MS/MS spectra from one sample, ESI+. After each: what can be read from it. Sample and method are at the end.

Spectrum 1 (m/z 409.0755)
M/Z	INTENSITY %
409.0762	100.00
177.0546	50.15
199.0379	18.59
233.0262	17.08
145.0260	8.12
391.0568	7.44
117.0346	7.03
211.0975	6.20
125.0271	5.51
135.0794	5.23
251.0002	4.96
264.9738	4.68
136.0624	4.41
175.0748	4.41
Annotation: Likely O-Feruloylgalactaric acid, COc1cc(C=CC(=O)OC(C(=O)O)C(O)C(O)C(O)C(=O)O)ccc1O (C16H18O11, [M+Na]+). This scan alone may not settle the call. Eluted at 1.4 min.
Annotated peaks: 117.0346 C8H5O+; 135.0794 C9H11O+; 145.0260 C7H6NaO2+; 175.0748 C11H11O2+; 177.0546 C10H9O3+ feruloyl acylium; 211.0975 C11H15O4+ loss of C5H3NaO7; 233.0262 C6H10NaO8+ loss of C10H8O3; 251.0002 C5H8NaO10+ loss of C11H10O; 409.0762 C16H18NaO11+ (precursor)
Candidates for C16H18O11 [M+Na]+, with the chance of each: O-Feruloylgalactaric acid, COc1cc(C=CC(=O)OC(C(=O)O)C(O)C(O)C(O)C(=O)O)ccc1O, p=80%; none of these, p=20%

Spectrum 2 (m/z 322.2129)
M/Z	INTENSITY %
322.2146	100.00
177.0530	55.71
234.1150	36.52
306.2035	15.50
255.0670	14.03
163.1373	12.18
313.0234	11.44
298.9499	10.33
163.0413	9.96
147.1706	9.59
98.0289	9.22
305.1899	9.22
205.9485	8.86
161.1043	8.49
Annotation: Tentative composition C17H28N3O3+. Eluted at 1.3 min.

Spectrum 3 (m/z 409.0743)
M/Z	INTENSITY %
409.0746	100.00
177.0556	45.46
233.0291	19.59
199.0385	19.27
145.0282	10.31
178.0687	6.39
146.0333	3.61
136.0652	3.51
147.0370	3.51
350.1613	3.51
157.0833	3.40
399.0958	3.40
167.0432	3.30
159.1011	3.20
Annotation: Tentative composition C16H18NaO11+. Eluted at 1.5 min.
Annotated peaks: 145.0282 C9H5O2+; 159.1011 C8H15O3+; 177.0556 C10H9O3+; 199.0385 C12H7O3+; 233.0291 C8H9O8+ loss of C8H9NaO3; 409.0746 C16H18NaO11+ (precursor)
Candidates for C16H18O11 [M+Na]+, with the chance of each: O-Feruloylgalactaric acid, COc1cc(C=CC(=O)OC(C(=O)O)C(O)C(O)C(O)C(=O)O)ccc1O, p=14%; none of these, p=86%

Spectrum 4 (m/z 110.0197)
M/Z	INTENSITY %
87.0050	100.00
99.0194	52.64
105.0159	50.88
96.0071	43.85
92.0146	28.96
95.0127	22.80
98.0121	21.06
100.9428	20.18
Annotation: Reads as magnesium adduct ion (MgC2H4N3O+). This scan alone may not settle the call. Eluted at 0.9 min.

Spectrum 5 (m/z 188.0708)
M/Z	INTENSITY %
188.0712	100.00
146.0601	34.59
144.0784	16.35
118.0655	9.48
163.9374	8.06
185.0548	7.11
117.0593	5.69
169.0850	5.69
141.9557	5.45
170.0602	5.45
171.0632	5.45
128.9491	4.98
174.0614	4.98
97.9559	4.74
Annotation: Composition C11H10NO2+; not identified further. Eluted at 1.3 min.

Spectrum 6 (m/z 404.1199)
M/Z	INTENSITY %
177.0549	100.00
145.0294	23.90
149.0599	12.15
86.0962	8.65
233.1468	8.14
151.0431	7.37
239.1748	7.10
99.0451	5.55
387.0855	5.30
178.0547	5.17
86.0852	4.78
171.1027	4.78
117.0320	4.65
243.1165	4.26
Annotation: Tentative composition C16H22NO11+. Another ion of the same compound would help confirm this. Eluted at 1.4 min.
Annotated peaks: 99.0451 C5H7O2+; 117.0320 C8H5O+; 145.0294 C9H5O2+; 149.0599 C9H9O2+; 171.1027 C9H15O3+; 177.0549 C10H9O3+

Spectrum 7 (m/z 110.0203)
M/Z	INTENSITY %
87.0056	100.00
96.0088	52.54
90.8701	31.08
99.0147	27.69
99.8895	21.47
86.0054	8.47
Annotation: Reads as magnesium adduct ion (MgC2H4N3O+). This scan alone may not settle the call. Eluted at 1.0 min.

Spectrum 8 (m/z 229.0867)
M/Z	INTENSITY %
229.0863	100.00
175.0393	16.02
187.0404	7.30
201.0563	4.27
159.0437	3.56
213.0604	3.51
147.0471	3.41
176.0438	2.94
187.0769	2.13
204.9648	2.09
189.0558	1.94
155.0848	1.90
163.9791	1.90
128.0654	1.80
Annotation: Composition C14H13O3+; not identified further. Eluted at 0.9 min.

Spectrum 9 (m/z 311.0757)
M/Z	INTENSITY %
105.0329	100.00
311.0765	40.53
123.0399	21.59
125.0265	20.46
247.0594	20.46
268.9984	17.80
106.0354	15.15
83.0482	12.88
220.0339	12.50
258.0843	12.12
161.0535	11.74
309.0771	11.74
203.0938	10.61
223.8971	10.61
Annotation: Tentative composition C14H15O8+. Eluted at 1.4 min.

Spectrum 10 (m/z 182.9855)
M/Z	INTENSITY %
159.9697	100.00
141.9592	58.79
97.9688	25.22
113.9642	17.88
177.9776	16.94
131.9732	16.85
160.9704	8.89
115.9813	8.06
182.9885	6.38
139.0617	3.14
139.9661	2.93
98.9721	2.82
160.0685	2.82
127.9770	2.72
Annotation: Likely inorganic or metal-containing ion. Eluted at 0.9 min.

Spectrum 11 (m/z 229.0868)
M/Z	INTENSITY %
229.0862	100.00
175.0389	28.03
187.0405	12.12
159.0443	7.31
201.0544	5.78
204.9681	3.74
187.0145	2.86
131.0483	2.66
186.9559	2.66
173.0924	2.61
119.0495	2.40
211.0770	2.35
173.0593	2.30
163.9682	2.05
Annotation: C14H13O3+; most likely C14H12O3 as [M+H]+. No structure assigned. This scan alone may not settle the call. Eluted at 0.9 min.
Annotated peaks: 119.0495 C8H7O+ loss of C6H6O2; 131.0483 C9H7O+ loss of C5H6O2; 159.0443 C10H7O2+ loss of C4H6O; 173.0593 C11H9O2+ loss of C3H4O; 175.0389 C10H7O3+ loss of C4H6; 201.0544 C12H9O3+ loss of C2H4; 229.0862 C14H13O3+ (precursor)
Candidates for C14H12O3 [M+H]+, with the chance of each: Seselin, CC1(C)C=Cc2c(ccc3ccc(=O)oc23)O1, p=17%; Xanthyletin, CC1(C)C=Cc2cc3ccc(=O)oc3cc2O1, p=10%; none of these, p=73%

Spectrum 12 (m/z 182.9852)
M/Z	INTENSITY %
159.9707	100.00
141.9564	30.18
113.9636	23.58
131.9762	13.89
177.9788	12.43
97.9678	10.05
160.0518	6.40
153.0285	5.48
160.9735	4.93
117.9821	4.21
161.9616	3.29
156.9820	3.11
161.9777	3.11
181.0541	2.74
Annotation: Likely inorganic or metal-containing ion. Eluted at 1.5 min.

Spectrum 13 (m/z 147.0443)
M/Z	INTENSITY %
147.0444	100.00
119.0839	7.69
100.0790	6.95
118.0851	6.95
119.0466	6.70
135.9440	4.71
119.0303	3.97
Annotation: Tentative composition C9H7O2+. Eluted at 1.2 min.

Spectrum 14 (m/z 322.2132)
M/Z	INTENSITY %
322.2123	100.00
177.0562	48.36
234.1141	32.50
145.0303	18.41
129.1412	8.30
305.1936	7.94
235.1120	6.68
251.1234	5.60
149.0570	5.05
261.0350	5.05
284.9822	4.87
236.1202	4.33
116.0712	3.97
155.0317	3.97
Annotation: C17H28N3O3+; most likely C17H27N3O3 as [M+H]+. No structure assigned. This scan alone may not settle the call. Eluted at 1.2 min.
Annotated peaks: 116.0712 C5H10NO2+; 234.1141 C13H16NO3+ loss of C4H12N2; 322.2123 C17H28N3O3+ (precursor)
Candidates for C17H27N3O3 [M+H]+, with the chance of each: COc1cc(C=CC(=O)NCCCCNCCCN)ccc1O, p=14%; COc1cc(C=CC(=O)NCCCNCCCCN)ccc1O (in silico), p=10%; none of these, p=76%

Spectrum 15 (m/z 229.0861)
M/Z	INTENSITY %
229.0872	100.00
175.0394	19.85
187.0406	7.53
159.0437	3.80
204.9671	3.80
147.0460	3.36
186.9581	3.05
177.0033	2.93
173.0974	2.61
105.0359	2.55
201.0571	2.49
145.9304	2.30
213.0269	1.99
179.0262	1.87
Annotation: C14H13O3+; most likely C14H12O3 as [M+H]+. No structure assigned. Eluted at 1.4 min.

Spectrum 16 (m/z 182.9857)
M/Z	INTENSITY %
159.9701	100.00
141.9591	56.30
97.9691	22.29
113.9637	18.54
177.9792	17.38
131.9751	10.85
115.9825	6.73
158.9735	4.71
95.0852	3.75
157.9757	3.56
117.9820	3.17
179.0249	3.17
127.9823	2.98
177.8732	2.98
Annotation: Likely inorganic or metal-containing ion. Eluted at 0.9 min.

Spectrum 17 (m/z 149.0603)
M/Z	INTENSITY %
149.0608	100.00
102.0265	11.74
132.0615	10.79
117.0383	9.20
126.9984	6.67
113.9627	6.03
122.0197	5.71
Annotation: Tentative composition C9H9O2+. This scan alone may not settle the call. Eluted at 1.3 min.

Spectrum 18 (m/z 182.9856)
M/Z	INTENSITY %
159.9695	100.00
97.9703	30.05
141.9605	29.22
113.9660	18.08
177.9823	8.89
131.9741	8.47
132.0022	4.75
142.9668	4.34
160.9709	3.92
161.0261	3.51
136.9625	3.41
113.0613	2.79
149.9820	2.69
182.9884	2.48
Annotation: Likely inorganic or metal-containing ion. Eluted at 1.0 min.

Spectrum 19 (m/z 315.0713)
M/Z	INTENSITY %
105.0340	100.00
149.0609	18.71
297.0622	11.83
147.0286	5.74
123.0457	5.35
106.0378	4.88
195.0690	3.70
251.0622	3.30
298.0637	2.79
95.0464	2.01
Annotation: Tentatively 2-benzoyloxy-3,4,5-trihydroxyhexanedioic acid, O=C(OC(C(=O)O)C(O)C(O)C(O)C(=O)O)c1ccccc1 (C13H14O9, [M+H]+). Eluted at 1.2 min.
Annotated peaks: 105.0340 C7H5O+; 147.0286 C5H7O5+ loss of C8H8O4; 149.0609 C9H9O2+ loss of C4H6O7; 297.0622 C13H13O8+ loss of H2O
Candidates for C13H14O9 [M+H]+, with the chance of each: 2-benzoyloxy-3,4,5-trihydroxyhexanedioic acid, O=C(OC(C(=O)O)C(O)C(O)C(O)C(=O)O)c1ccccc1, p=63%; none of these, p=37%

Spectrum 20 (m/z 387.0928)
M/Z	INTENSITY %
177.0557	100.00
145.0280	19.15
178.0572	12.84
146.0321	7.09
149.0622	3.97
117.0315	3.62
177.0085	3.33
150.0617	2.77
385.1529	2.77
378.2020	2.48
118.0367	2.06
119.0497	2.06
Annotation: C16H19O11+; most likely C16H18O11 as [M+H]+. No structure assigned. This scan alone may not settle the call. Eluted at 1.4 min.
Annotated peaks: 145.0280 C9H5O2+; 177.0557 C10H9O3+
Candidates for C16H18O11 [M+H]+, with the chance of each: O-Feruloylgalactaric acid, COc1cc(C=CC(=O)OC(C(=O)O)C(O)C(O)C(O)C(=O)O)ccc1O, p=26%; none of these, p=74%

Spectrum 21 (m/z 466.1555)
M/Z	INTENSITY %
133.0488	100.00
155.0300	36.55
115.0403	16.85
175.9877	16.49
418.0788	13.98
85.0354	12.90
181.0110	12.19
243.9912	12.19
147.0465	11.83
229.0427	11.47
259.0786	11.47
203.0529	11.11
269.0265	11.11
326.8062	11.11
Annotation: Tentative composition C18H28NO13+. Eluted at 1.3 min.
Annotated peaks: 133.0488 C5H9O4+; 203.0529 C8H11O6+; 243.9912 C4H6NO11+; 259.0786 C11H15O7+
Candidates for C18H24O13 [M+NH4]+, with the chance of each: O=C(OC1OC(COC2OCC(O)(CO)C2O)C(O)C(O)C1O)c1ccc(O)c(O)c1, p=7%; O=C(O)c1cc(OC2OC(CO)C(O)C(O)C2OC2OCC(O)(CO)C2O)ccc1O, p=4%; none of these, p=89%

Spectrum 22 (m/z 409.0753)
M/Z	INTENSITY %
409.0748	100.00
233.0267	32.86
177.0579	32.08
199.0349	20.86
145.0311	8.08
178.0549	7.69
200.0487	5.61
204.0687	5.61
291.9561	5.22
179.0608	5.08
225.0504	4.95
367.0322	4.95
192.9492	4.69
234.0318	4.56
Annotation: Composition C16H18NaO11+; not identified further. This scan alone may not settle the call. Eluted at 1.4 min.

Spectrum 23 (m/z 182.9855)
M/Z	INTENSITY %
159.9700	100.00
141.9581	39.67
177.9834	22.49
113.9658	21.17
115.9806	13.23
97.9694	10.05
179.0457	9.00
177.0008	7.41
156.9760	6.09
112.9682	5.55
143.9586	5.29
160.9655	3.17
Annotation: Likely inorganic or metal-containing ion. Eluted at 1.3 min.

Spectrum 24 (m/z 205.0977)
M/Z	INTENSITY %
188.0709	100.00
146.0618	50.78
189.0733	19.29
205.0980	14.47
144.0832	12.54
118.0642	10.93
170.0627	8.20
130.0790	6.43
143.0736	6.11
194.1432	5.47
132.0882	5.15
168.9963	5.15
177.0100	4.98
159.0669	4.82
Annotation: Likely Tryptophan, NC(Cc1c[nH]c2ccccc12)C(=O)O (C11H12N2O2, [M+H]+). This scan alone may not settle the call. Eluted at 1.3 min.
Annotated peaks: 118.0642 C8H8N+ (*c1c[nH]c2ccccc12); 188.0709 C11H10NO2+ loss of NH3; 205.0980 C11H13N2O2+ (precursor)
Candidates for C11H12N2O2 [M+H]+, with the chance of each: Tryptophan, NC(Cc1c[nH]c2ccccc12)C(=O)O, p=87%; none of these, p=13%

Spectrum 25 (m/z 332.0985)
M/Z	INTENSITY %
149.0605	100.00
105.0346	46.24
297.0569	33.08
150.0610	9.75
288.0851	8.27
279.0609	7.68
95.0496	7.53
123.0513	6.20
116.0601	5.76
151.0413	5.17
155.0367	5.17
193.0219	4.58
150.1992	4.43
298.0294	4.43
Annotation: C13H18NO9+; most likely C13H14O9 as [M+NH4]+. No structure assigned. This scan alone may not settle the call. Eluted at 1.2 min.
Annotated peaks: 95.0496 C6H7O+; 105.0346 C7H5O+; 149.0605 C9H9O2+ loss of C4H9NO7
Candidates for C13H14O9 [M+NH4]+, with the chance of each: 2-benzoyloxy-3,4,5-trihydroxyhexanedioic acid, O=C(OC(C(=O)O)C(O)C(O)C(O)C(=O)O)c1ccccc1, p=45%; O=C(OC(C(O)C(=O)O)C(O)C(O)C(=O)O)c1ccccc1 (in silico), p=4%; none of these, p=51%

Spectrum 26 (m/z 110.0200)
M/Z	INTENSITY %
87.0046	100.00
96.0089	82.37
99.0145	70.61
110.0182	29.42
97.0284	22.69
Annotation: Reads as magnesium adduct ion (MgC2H7O2Na+). This scan alone may not settle the call. Eluted at 0.9 min.

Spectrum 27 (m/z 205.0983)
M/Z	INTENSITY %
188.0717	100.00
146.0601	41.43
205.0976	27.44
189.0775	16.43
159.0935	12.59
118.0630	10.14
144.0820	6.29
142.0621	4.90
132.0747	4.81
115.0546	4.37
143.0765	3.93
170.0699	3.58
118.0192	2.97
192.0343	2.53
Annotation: Likely Tryptophan, NC(Cc1c[nH]c2ccccc12)C(=O)O (C11H12N2O2, [M+H]+). Class: Indoles and derivatives. Eluted at 1.3 min.
Annotated peaks: 115.0546 C9H7+ loss of C2H6N2O2; 144.0820 C10H10N+ loss of CH3NO2; 146.0601 C9H8NO+ loss of C2H5NO; 188.0717 C11H10NO2+ loss of NH3; 205.0976 C11H13N2O2+ (precursor)
Candidates for C11H12N2O2 [M+H]+, with the chance of each: Tryptophan, NC(Cc1c[nH]c2ccccc12)C(=O)O, p=82%; none of these, p=18%

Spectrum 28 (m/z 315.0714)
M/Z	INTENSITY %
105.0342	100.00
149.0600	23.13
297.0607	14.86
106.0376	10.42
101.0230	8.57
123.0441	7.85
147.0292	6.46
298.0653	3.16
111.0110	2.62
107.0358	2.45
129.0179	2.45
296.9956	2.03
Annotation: Tentatively 2-benzoyloxy-3,4,5-trihydroxyhexanedioic acid, O=C(OC(C(=O)O)C(O)C(O)C(O)C(=O)O)c1ccccc1 (C13H14O9, [M+H]+). Eluted at 1.1 min.
Annotated peaks: 101.0230 C4H5O3+; 105.0342 C7H5O+; 123.0441 C7H7O2+ loss of C6H8O7; 147.0292 C5H7O5+ loss of C8H8O4; 149.0600 C9H9O2+ loss of C4H6O7; 297.0607 C13H13O8+ loss of H2O
Candidates for C13H14O9 [M+H]+, with the chance of each: 2-benzoyloxy-3,4,5-trihydroxyhexanedioic acid, O=C(OC(C(=O)O)C(O)C(O)C(O)C(=O)O)c1ccccc1, p=64%; none of these, p=36%

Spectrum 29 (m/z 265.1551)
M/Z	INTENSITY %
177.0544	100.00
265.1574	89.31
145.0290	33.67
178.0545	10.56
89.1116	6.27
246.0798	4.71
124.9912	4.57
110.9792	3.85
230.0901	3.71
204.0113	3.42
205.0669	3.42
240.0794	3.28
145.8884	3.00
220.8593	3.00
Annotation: Tentative formulas, best first: C14H21N2O3+, score 0.34. Eluted at 1.4 min.

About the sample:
Sample origin: Citrus sinensis
Instrument: maXis 4G
Study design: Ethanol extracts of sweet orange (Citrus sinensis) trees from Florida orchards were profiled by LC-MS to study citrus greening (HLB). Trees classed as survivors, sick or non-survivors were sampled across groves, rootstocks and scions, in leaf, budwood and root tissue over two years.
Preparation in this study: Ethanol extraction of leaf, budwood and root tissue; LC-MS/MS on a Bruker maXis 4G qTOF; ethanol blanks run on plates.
Material: Leaf
Setting: orchard grove
Strain: Ruby Red scion
Extract: ethanol
Disease rating: 4
Genotype: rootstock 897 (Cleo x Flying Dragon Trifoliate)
Health: Sick
Title: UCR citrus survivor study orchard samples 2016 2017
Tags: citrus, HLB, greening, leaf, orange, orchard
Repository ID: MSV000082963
